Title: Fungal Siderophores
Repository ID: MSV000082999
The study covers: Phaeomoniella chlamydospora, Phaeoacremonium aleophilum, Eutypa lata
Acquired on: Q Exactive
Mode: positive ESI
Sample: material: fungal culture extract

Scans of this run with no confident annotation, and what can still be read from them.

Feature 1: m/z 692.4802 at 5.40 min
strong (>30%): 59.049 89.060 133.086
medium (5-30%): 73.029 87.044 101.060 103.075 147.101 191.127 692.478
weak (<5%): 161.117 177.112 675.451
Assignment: C32H70NO14+; most likely C32H66O14 as [M+NH4]+. No structure assigned. Class: Organooxygen compounds.
Peaks: 692.478 C32H70NO14+ precursor; 191.127 C9H19O4+; 177.112 C8H17O4+; 147.101 C7H15O3+; 133.086 C6H13O3+; 103.075 C5H11O2+; 101.060 C5H9O2+; 89.060 C4H9O2+; 87.044 C4H7O2+; 73.029 C3H5O2+; 59.049 C3H7O+

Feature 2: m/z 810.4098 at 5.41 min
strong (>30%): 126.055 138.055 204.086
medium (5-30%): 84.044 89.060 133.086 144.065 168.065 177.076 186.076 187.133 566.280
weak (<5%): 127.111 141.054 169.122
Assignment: Low-mass fragments fit 168.065 C8H10NO3+, 144.065 C6H10NO3+, 138.055 C7H8NO2+, 133.086 C6H13O3+, 126.055 C6H8NO2+, 89.060 C4H9O2+, 84.044 C4H6NO+. Formula: undetermined. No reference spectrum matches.

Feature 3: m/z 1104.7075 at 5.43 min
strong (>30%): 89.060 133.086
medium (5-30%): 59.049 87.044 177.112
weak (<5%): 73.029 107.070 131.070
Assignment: Tentative composition C50H106NO24+.
Peaks: 177.112 C8H17O4+; 133.086 C6H13O3+; 89.060 C4H9O2+; 87.044 C4H7O2+; 73.029 C3H5O2+; 59.049 C3H7O+
